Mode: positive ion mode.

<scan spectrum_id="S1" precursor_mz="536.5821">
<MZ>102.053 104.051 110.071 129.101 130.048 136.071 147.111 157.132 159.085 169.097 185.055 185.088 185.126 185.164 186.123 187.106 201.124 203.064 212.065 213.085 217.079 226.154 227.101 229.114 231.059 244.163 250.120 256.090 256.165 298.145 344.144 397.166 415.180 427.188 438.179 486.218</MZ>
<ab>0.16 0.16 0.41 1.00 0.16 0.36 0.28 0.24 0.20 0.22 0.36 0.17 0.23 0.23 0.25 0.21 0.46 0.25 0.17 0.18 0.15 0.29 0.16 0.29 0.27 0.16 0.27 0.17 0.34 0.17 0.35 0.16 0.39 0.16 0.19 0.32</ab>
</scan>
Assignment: By mass alone: 147.111 C6H15N2O2+, 102.053 C4H8NO2+. No confident formula. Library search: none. tR 4.6 min.

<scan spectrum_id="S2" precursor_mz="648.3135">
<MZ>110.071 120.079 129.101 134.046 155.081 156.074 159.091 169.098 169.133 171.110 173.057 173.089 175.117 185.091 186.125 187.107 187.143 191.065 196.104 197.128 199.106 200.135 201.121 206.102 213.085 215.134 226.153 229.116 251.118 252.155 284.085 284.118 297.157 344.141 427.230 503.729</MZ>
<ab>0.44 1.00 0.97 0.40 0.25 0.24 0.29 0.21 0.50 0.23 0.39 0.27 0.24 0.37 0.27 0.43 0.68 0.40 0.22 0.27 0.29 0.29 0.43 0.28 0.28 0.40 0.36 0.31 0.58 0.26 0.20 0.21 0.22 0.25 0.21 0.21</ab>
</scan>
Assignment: By mass alone: 169.133 C9H17N2O+. No confident formula. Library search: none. tR 4.6 min.

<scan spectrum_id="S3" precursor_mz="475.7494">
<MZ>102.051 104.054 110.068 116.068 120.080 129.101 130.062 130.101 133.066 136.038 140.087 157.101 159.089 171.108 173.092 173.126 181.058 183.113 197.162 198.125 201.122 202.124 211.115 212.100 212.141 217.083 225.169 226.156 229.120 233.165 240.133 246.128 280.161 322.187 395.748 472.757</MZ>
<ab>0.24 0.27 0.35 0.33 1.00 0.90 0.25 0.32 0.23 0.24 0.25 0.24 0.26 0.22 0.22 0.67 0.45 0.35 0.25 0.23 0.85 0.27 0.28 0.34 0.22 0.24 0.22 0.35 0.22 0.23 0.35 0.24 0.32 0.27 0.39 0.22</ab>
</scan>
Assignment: By mass alone: 157.101 C12H13+. No confident formula. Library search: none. tR 4.6 min.

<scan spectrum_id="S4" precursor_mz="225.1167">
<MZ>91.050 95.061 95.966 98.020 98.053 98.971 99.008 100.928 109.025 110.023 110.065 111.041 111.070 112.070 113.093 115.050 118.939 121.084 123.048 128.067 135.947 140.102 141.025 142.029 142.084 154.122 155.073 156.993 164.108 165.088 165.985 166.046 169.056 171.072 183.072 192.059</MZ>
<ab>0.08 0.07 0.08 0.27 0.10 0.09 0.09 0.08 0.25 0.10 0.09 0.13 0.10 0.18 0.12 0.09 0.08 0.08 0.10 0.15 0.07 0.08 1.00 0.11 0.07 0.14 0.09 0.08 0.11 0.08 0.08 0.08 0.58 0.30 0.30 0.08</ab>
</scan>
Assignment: By mass alone: 95.061 C5H7N2+. No confident formula. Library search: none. tR 4.7 min.

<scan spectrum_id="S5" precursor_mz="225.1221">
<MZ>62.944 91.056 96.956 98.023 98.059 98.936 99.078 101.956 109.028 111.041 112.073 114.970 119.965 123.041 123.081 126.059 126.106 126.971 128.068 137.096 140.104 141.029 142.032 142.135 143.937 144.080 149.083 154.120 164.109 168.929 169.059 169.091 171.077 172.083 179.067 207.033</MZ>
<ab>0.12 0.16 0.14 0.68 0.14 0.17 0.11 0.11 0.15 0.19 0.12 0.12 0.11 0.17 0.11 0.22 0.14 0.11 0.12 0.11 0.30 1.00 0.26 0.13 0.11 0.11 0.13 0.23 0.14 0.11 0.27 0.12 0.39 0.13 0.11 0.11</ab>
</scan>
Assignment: Likely formula C11H16N2O3 ([M+H]+, ion C11H17N2O3+). Much of the strong signal is not assigned to this ion. tR 4.7 min.

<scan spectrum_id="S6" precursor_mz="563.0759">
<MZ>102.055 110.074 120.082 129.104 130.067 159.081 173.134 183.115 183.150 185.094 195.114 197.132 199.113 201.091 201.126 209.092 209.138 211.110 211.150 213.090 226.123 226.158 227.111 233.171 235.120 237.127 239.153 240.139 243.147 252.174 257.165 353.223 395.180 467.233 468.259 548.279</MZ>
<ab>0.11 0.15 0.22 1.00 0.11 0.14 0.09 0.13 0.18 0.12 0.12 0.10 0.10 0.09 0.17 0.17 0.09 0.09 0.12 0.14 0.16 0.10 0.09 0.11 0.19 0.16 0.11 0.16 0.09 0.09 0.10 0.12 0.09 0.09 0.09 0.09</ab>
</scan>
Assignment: By mass alone: 102.055 C4H8NO2+. No confident formula. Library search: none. tR 4.8 min.

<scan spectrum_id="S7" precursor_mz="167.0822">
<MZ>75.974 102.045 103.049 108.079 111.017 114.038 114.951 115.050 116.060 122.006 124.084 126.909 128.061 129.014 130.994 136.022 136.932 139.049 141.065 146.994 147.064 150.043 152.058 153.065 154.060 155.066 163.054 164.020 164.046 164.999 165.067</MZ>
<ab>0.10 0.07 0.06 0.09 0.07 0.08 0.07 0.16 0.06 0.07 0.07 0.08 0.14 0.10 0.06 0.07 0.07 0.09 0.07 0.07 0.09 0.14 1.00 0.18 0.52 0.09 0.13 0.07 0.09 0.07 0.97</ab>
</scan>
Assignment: [M+H]+ of C6H15O3P; best candidate, uncertain: Triethylphosphite, CCOP(OCC)OCC. tR 4.8 min.

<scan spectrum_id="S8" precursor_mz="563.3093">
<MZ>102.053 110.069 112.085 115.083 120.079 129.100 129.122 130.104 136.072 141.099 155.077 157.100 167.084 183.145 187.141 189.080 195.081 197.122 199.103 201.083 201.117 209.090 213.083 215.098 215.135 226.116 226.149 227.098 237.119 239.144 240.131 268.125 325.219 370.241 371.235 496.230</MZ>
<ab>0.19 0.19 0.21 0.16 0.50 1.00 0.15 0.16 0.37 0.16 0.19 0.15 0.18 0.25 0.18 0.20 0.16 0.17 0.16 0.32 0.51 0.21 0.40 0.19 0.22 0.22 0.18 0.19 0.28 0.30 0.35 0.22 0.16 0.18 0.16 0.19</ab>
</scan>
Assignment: By mass alone: 157.100 C12H13+, 102.053 C4H8NO2+. No confident formula. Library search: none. tR 4.8 min.

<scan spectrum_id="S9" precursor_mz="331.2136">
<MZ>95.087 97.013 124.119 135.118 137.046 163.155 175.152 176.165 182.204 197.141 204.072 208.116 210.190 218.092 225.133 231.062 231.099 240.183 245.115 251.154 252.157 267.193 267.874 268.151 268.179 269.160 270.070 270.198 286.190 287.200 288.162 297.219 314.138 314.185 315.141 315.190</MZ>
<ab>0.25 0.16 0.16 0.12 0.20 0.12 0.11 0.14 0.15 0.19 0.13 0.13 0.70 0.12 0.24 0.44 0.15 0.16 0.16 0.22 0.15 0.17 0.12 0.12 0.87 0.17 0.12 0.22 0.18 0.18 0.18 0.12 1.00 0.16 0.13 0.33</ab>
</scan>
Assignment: Mass differences fit NH3 to 314.185. By mass alone: 163.155 C6H19N4O+. No confident formula. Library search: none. tR 5.1 min.

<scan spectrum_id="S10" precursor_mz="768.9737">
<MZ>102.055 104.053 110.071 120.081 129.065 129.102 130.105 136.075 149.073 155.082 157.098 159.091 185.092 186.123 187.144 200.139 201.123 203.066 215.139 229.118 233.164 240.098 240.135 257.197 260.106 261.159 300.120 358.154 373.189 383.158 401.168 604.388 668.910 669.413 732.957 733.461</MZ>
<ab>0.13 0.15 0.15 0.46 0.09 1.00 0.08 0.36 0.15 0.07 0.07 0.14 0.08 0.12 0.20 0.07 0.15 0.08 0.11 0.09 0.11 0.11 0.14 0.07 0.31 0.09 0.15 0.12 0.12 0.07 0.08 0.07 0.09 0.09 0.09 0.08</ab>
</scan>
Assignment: By mass alone: 136.075 C8H10NO+, 102.055 C4H8NO2+. No confident formula. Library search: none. tR 5.3 min.

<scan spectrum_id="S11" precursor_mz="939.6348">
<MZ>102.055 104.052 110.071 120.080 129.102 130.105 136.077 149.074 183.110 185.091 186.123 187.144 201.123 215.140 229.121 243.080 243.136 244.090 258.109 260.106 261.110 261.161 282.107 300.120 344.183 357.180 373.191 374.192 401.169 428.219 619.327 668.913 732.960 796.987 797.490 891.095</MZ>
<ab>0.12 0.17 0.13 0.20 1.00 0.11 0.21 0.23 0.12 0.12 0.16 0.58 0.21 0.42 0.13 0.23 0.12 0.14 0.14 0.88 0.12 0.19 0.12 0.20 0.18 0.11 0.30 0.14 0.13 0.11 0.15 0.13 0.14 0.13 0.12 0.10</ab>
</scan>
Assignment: By mass alone: 102.055 C4H8NO2+. No confident formula. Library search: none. tR 5.3 min.

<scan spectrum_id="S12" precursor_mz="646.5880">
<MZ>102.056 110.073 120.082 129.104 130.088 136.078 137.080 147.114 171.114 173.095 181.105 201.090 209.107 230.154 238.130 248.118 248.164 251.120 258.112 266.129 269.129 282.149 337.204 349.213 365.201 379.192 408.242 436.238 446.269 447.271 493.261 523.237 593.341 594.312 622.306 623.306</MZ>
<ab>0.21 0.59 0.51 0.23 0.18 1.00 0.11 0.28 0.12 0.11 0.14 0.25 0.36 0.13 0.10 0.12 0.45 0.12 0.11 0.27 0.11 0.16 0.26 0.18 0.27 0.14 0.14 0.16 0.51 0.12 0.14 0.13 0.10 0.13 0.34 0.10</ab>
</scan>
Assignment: By mass alone: 102.056 C4H8NO2+. No confident formula. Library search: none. tR 5.5 min.

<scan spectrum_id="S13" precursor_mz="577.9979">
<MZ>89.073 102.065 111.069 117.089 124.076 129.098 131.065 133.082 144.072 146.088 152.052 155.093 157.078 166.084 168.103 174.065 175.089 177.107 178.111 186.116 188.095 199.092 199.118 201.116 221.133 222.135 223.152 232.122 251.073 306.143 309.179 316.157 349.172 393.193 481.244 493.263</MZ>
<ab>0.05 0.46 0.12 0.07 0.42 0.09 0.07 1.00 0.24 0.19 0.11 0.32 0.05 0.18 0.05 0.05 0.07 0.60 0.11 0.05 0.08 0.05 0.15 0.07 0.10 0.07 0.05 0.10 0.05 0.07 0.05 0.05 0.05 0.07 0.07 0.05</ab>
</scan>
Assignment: By mass alone: 124.076 C7H10NO+, 102.065 C3H8N3O+. No confident formula. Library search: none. tR 5.5 min.

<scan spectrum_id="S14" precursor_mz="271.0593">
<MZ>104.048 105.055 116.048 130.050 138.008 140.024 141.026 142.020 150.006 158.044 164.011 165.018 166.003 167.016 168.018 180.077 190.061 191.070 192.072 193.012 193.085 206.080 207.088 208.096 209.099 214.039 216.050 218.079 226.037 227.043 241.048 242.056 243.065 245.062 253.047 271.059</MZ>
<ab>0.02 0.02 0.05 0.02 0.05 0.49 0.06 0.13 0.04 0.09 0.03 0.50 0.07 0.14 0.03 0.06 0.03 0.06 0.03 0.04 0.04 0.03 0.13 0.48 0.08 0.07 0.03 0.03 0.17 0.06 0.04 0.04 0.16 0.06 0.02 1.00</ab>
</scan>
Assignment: Mass differences fit CO to 243.065, CH3NO to 226.037. No confident formula. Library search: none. tR 5.7 min.

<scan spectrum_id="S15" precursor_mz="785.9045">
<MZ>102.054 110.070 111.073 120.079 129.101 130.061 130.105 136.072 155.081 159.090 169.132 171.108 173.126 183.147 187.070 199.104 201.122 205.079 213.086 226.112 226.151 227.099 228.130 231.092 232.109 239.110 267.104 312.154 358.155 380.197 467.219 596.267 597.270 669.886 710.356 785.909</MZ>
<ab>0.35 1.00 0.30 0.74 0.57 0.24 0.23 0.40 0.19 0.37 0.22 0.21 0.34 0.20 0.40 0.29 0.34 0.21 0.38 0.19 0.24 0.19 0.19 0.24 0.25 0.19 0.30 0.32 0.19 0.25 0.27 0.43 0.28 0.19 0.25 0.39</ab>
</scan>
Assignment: By mass alone: 159.090 C10H11N2+, 102.054 C4H8NO2+. No confident formula. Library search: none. tR 5.7 min.

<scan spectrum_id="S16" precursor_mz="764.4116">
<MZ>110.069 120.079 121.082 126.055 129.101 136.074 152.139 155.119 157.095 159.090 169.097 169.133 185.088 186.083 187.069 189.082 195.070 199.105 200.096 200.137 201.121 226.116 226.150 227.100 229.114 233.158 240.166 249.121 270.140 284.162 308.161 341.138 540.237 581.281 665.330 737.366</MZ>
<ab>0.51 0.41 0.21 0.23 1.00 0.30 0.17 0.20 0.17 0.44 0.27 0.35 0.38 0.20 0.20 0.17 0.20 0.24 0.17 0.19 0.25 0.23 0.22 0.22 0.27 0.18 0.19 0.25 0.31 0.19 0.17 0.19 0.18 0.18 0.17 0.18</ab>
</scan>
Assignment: By mass alone: 169.133 C9H17N2O+, 126.055 C6H8NO2+. No confident formula. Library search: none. tR 5.7 min.

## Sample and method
Species: Homo sapiens
MS platform: maXis
Material: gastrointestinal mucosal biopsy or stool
Method: aqueous extract, maXis
Title: Human dataset
Tags: Human, Gastrointestinal tract
